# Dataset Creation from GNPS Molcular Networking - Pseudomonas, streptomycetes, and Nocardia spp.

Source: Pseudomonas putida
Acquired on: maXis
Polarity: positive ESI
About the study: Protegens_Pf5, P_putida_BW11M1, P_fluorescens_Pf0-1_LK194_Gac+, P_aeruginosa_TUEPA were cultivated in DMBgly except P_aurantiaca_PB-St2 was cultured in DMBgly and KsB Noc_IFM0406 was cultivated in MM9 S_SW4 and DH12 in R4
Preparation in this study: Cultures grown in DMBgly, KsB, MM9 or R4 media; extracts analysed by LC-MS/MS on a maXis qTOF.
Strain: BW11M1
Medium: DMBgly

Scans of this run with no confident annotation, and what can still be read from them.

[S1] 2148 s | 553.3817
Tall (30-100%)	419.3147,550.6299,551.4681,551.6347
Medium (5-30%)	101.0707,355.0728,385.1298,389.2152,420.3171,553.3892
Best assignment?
Small ions: 101.0707 C4H9N2O+.

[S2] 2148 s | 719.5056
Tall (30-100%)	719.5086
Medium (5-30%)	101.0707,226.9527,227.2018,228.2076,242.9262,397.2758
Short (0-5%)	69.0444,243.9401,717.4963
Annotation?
Ion formula C40H72NaO9+; adduct and structure open. This ion alone may not settle the call.

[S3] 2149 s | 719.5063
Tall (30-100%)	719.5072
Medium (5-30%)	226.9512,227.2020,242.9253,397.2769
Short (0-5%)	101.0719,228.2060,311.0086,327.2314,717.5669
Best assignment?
Ion formula C40H72NaO9+; adduct and structure open. This ion alone may not settle the call.

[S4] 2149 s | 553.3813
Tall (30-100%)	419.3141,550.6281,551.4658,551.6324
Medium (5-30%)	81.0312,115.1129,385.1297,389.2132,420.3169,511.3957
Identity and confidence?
Unknown.

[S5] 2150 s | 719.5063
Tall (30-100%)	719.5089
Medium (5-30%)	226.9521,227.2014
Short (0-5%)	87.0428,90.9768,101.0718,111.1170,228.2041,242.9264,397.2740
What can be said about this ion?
Ion formula C40H72NaO9+; adduct and structure open. This ion alone may not settle the call.

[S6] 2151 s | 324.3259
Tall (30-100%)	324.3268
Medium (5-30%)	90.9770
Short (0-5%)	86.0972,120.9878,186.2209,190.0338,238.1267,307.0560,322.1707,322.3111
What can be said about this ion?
Ion formula C21H42NO+; adduct and structure open. A better scan would help confirm this.

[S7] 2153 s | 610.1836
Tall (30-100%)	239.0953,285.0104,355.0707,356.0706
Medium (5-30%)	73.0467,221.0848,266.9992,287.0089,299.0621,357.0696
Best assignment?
Likely siloxane background ion. Estimated probability 0.95.

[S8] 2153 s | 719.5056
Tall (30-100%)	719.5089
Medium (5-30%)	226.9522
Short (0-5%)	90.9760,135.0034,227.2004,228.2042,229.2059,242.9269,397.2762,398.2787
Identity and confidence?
Ion formula C40H72NaO9+; adduct and structure open. This ion alone may not settle the call.

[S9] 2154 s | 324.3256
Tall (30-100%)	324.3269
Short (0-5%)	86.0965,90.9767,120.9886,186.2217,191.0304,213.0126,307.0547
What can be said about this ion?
Best ion formula, uncertain: C21H42NO+.

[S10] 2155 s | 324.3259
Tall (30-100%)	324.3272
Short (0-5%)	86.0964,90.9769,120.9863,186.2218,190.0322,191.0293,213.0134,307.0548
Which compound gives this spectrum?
Best ion formula, uncertain: C21H42NO+.

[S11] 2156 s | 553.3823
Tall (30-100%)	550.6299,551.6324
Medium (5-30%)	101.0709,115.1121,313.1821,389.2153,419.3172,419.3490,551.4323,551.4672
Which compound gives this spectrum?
Small ions: 115.1121 C7H15O+, 101.0709 C4H9N2O+.

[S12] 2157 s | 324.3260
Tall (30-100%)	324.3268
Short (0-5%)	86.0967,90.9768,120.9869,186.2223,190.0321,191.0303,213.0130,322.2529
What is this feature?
Best ion formula, uncertain: C21H42NO+.

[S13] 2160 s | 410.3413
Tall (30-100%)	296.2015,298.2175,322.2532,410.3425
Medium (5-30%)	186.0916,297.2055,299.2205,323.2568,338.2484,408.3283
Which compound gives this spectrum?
Best ion formula, uncertain: C28H44NO+. Estimated probability 0.68.
Fragment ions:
410.3425: precursor
338.2484: C23H32NO+ loss of C5H12
322.2532: C23H32N+ loss of C5H12O
298.2175: C20H28NO+
296.2015: C20H26NO+
186.0916: C12H12NO+

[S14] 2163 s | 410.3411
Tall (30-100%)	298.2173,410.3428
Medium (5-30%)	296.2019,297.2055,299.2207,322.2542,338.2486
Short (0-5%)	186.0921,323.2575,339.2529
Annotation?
Best ion formula, uncertain: C28H44NO+. Estimated probability 0.68.
Fragment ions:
410.3428: precursor
338.2486: C23H32NO+ loss of C5H12
322.2542: C23H32N+ loss of C5H12O
298.2173: C20H28NO+
296.2019: C20H26NO+
186.0921: C12H12NO+

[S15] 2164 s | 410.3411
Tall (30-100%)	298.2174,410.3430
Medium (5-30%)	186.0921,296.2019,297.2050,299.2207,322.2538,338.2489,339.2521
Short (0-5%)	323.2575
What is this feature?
Best ion formula, uncertain: C28H44NO+. Estimated probability 0.68.
Fragment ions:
410.3430: precursor
338.2489: C23H32NO+ loss of C5H12
322.2538: C23H32N+ loss of C5H12O
298.2174: C20H28NO+
296.2019: C20H26NO+
186.0921: C12H12NO+

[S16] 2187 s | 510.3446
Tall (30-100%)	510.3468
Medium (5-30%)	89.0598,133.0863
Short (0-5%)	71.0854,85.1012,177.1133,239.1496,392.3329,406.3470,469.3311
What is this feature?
Small ions: 133.0863 C6H13O3+, 89.0598 C4H9O2+, 85.1012 C6H13+, 71.0854 C5H11+. Often a marker: 133.0863 (polyethylene glycol unit), 89.0598 (polyethylene glycol unit); isomers are possible.

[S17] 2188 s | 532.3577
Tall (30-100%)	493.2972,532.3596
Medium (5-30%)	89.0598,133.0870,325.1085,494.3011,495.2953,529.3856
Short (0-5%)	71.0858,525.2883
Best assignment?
Small ions: 89.0598 C4H9O2+, 71.0858 C5H11+. Often a marker: 89.0598 (polyethylene glycol unit); isomers are possible.

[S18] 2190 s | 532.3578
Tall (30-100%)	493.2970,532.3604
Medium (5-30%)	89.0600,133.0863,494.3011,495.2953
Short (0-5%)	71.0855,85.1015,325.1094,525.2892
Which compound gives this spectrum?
Small ions: 133.0863 C6H13O3+, 89.0600 C4H9O2+, 85.1015 C6H13+, 71.0855 C5H11+. Often a marker: 133.0863 (polyethylene glycol unit), 89.0600 (polyethylene glycol unit); isomers are possible.

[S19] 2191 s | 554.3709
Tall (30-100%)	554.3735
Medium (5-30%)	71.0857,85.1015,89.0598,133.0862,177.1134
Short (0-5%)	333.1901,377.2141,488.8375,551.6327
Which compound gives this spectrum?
Small ions: 133.0862 C6H13O3+, 89.0598 C4H9O2+, 85.1015 C6H13+, 71.0857 C5H11+. Often a marker: 133.0862 (polyethylene glycol unit), 89.0598 (polyethylene glycol unit); isomers are possible.

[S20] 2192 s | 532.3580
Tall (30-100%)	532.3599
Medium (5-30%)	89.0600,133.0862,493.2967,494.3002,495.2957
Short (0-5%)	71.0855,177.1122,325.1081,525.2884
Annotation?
Small ions: 133.0862 C6H13O3+, 89.0600 C4H9O2+, 71.0855 C5H11+. Often a marker: 133.0862 (polyethylene glycol unit), 89.0600 (polyethylene glycol unit); isomers are possible.

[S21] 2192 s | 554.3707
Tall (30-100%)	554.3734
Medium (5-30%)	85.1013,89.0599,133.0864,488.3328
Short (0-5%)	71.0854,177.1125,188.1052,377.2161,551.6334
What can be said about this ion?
Small ions: 133.0864 C6H13O3+, 89.0599 C4H9O2+, 85.1013 C6H13+, 71.0854 C5H11+. Often a marker: 133.0864 (polyethylene glycol unit), 89.0599 (polyethylene glycol unit); isomers are possible.

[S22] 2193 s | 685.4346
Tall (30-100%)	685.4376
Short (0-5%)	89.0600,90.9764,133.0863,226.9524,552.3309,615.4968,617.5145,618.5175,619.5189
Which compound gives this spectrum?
Best ion formula, uncertain: C42H63NaO4P+. This ion alone may not settle the call.

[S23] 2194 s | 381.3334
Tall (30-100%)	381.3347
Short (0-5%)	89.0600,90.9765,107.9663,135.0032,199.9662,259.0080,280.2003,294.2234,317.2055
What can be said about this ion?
Small ions: 89.0600 C4H9O2+. Often a marker: 89.0600 (polyethylene glycol unit); isomers are possible.

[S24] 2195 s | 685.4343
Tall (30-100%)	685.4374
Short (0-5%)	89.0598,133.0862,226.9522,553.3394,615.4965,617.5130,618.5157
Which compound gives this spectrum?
Best ion formula, uncertain: C42H63NaO4P+. This ion alone may not settle the call.

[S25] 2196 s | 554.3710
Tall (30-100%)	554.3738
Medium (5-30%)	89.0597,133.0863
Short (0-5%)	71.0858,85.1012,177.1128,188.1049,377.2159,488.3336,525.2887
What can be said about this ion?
Small ions: 133.0863 C6H13O3+, 89.0597 C4H9O2+, 85.1012 C6H13+, 71.0858 C5H11+. Often a marker: 133.0863 (polyethylene glycol unit), 89.0597 (polyethylene glycol unit); isomers are possible.

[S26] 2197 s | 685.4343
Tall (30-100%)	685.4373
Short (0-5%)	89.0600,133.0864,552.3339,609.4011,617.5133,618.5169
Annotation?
Best ion formula, uncertain: C42H63NaO4P+. This ion alone may not settle the call.

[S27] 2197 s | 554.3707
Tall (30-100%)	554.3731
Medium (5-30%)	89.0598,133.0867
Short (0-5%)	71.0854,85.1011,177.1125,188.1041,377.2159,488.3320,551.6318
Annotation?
Small ions: 133.0867 C6H13O3+, 89.0598 C4H9O2+, 85.1011 C6H13+, 71.0854 C5H11+. Often a marker: 133.0867 (polyethylene glycol unit), 89.0598 (polyethylene glycol unit); isomers are possible.

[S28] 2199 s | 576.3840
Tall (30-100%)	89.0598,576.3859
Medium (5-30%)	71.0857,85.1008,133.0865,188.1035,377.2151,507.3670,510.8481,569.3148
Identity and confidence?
Small ions: 133.0865 C6H13O3+, 89.0598 C4H9O2+, 85.1008 C6H13+, 71.0857 C5H11+. Often a marker: 133.0865 (polyethylene glycol unit), 89.0598 (polyethylene glycol unit); isomers are possible.

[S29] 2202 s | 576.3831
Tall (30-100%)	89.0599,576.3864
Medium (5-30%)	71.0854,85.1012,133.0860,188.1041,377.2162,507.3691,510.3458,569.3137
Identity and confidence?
Small ions: 133.0860 C6H13O3+, 89.0599 C4H9O2+, 85.1012 C6H13+, 71.0854 C5H11+. Often a marker: 133.0860 (polyethylene glycol unit), 89.0599 (polyethylene glycol unit); isomers are possible.

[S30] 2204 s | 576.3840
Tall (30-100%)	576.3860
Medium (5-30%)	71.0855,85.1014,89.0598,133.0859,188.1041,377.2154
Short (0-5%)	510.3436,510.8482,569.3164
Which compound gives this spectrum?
Candidate ion formulas, none certain: C28H54N3O9+ (score 0.25, explains 67%). Small ions: 133.0859 C6H13O3+, 89.0598 C4H9O2+, 85.1014 C6H13+, 71.0855 C5H11+. Often a marker: 133.0859 (polyethylene glycol unit), 89.0598 (polyethylene glycol unit); isomers are possible.

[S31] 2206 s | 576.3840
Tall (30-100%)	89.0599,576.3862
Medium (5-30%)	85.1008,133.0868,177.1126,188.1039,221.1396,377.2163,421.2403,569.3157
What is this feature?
Candidate ion formulas, none certain: C28H54N3O9+ (score 0.15, explains 73%). Small ions: 133.0868 C6H13O3+, 89.0599 C4H9O2+, 85.1008 C6H13+. Often a marker: 133.0868 (polyethylene glycol unit), 89.0599 (polyethylene glycol unit); isomers are possible.

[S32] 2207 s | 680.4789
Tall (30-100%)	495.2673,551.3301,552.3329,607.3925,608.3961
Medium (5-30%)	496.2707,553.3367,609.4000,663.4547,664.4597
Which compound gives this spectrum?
[M+NH4]+ of C42H63O4P, probably Tris(2,4-di-tert-butylphenyl)phosphate, CC(C)(C)c1ccc(OP(=O)(Oc2ccc(C(C)(C)C)cc2C(C)(C)C)Oc2ccc(C(C)(C)C)cc2C(C)(C)C)c(C(C)(C)C)c1. Class: Organic phosphoric acids and derivatives. Estimated probability 0.80.
Chance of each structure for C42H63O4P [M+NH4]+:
Tris(2,4-di-tert-butylphenyl)phosphate, CC(C)(C)c1ccc(OP(=O)(Oc2ccc(C(C)(C)C)cc2C(C)(C)C)Oc2ccc(C(C)(C)C)cc2C(C)(C)C)c(C(C)(C)C)c1 80%
other 20%
Fragment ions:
663.4547: C42H64O4P+ loss of NH3
607.3925: C38H56O4P+ loss of C4H11N
551.3301: C34H48O4P+
495.2673: C30H40O4P+

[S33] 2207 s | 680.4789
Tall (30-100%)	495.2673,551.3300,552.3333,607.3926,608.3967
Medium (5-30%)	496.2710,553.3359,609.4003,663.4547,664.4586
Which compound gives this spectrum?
[M+NH4]+ of C42H63O4P, probably Tris(2,4-di-tert-butylphenyl)phosphate, CC(C)(C)c1ccc(OP(=O)(Oc2ccc(C(C)(C)C)cc2C(C)(C)C)Oc2ccc(C(C)(C)C)cc2C(C)(C)C)c(C(C)(C)C)c1. Class: Organic phosphoric acids and derivatives. Estimated probability 0.80.
Chance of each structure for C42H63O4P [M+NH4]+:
Tris(2,4-di-tert-butylphenyl)phosphate, CC(C)(C)c1ccc(OP(=O)(Oc2ccc(C(C)(C)C)cc2C(C)(C)C)Oc2ccc(C(C)(C)C)cc2C(C)(C)C)c(C(C)(C)C)c1 80%
other 20%
Fragment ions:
663.4547: C42H64O4P+ loss of NH3
607.3926: C38H56O4P+ loss of C4H11N
551.3300: C34H48O4P+
495.2673: C30H40O4P+

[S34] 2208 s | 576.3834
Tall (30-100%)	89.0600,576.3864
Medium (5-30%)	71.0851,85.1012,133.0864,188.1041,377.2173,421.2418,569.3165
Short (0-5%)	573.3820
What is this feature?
Candidate ion formulas, none certain: C28H54N3O9+ (score 0.16, explains 72%). Small ions: 133.0864 C6H13O3+, 89.0600 C4H9O2+, 85.1012 C6H13+, 71.0851 C5H11+. Often a marker: 133.0864 (polyethylene glycol unit), 89.0600 (polyethylene glycol unit); isomers are possible.
